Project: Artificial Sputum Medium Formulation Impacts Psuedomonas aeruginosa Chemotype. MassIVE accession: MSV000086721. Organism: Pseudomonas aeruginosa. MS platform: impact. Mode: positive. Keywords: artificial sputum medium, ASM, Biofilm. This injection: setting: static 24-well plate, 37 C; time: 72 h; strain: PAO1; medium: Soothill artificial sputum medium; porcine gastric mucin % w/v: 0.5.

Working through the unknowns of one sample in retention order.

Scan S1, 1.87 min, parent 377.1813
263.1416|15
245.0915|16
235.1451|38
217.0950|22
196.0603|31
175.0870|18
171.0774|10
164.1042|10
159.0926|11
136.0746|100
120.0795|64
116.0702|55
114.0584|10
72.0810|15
[M+H]+ of C18H24N4O5; a weak lead is Phe-Asn-Pro, NC(=O)CC(NC(=O)C(N)Cc1ccccc1)C(=O)N1CCCC1C(=O)O or something close to it. Class: Carboxylic acids and derivatives. Estimated probability 0.61.
Ranked candidates for C18H24N4O5 [M+H]+: Phe-Asn-Pro, NC(=O)CC(NC(=O)C(N)Cc1ccccc1)C(=O)N1CCCC1C(=O)O, p=0.61; Asn-Phe-Pro, NC(=O)CC(N)C(=O)NC(Cc1ccccc1)C(=O)N1CCCC1C(=O)O, p=0.08; something else, p=0.31
Assigned peaks: 72.0810: C4H10N+; 116.0702: C5H10NO2+; 120.0795: C8H10N+; 136.0746: C8H10NO+; 175.0870: C10H11N2O+; 196.0603: C9H10NO4+ loss of C9H15N3O; 245.0915: C13H13N2O3+ loss of C5H12N2O2; 263.1416: C17H17N3+•

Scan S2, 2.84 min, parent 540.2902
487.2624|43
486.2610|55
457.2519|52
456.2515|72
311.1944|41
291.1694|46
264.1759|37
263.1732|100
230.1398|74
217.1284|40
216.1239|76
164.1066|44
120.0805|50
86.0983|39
Neutral losses: 3 H2O to 486.2610. Small ions: 120.0805 C8H10N+. Often a marker: 120.0805 (phenylalanine immonium); isomers are possible.

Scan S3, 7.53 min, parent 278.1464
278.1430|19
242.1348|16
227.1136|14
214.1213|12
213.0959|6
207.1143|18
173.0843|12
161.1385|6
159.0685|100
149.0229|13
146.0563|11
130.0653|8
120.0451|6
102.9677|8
Small ions: 161.1385 C6H17N4O+.

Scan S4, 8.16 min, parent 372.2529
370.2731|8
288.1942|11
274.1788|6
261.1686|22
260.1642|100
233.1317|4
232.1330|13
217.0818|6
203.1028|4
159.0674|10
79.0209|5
Ion formula probably C23H34NO3+. Estimated probability 0.67.
Assigned peaks: 232.1330: C14H18NO2+ loss of C9H16O; 260.1642: C16H22NO2+ loss of C7H12O; 274.1788: C17H24NO2+ loss of C6H10O; 288.1942: C18H26NO2+ loss of C5H8O

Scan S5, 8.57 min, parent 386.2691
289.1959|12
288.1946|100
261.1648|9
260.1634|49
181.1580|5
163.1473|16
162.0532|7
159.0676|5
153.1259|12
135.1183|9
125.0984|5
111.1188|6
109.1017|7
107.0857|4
Ion formula probably C24H36NO3+. This scan alone may not settle the call. Estimated probability 0.79.
Assigned peaks: 107.0857: C8H11+; 109.1017: C8H13+; 163.1473: C12H19+; 181.1580: C12H21O+; 260.1634: C16H22NO2+ loss of C8H14O; 288.1946: C18H26NO2+ loss of C6H10O

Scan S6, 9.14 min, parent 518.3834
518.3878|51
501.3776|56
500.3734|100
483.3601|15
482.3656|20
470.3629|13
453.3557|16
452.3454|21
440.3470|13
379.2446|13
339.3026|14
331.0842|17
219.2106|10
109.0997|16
Candidate ion formulas, none certain: C31H52NO5+ (score 0.90, explains 52%). Assuming C31H52NO5+: main product ions: 500.3734 C31H50NO4+, 470.3629 C30H48NO3+, 453.3557 C27H49O5+, 379.2446 C22H35O5+, 339.3026 C25H39+, 219.2106 C16H27+. Neutral losses: H2O to 500.3734.

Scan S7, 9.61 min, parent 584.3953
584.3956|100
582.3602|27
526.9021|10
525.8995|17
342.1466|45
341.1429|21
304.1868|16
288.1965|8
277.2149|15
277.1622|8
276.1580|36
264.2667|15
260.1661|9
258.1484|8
Unassigned.

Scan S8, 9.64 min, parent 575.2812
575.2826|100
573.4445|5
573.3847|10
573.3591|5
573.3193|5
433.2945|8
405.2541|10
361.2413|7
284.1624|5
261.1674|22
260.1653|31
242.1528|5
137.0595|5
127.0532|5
Small ions: 127.0532 C10H7+.

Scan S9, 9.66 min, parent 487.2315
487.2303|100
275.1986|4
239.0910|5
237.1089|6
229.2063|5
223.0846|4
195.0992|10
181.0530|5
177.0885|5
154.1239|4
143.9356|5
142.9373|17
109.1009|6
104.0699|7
Small ions: 109.1009 C8H13+, 104.0699 C4H10NO2+.

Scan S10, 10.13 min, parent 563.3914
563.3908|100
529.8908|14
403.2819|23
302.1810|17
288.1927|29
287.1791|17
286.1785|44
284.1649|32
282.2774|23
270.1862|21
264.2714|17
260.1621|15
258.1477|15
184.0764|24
Unknown.

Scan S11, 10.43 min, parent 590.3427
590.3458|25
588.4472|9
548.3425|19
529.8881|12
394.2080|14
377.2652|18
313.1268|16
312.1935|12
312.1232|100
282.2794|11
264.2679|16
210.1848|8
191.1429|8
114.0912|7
Candidate ion formulas, none certain: C29H53NO9P+ (score 0.33, explains 76%).

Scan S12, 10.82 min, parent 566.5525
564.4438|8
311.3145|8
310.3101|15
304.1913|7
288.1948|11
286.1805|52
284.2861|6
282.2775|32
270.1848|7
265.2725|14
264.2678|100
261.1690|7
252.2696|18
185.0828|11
A weak lead: Cer 36:1;O2, C36H71NO3, [M+H]+. Estimated probability 0.58.
Assigned peaks: 252.2696: C17H34N+; 264.2678: C18H34N+; 282.2775: C18H36NO+; 310.3101: C20H40NO+

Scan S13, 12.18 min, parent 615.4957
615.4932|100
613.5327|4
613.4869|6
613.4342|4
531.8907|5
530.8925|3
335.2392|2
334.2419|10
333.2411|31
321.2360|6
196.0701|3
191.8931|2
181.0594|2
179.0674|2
Ion formula probably C39H67O5+.

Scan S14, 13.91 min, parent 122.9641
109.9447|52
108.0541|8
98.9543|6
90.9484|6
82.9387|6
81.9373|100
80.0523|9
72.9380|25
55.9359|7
Reads as inorganic or metal-containing ion. Estimated probability 0.80.
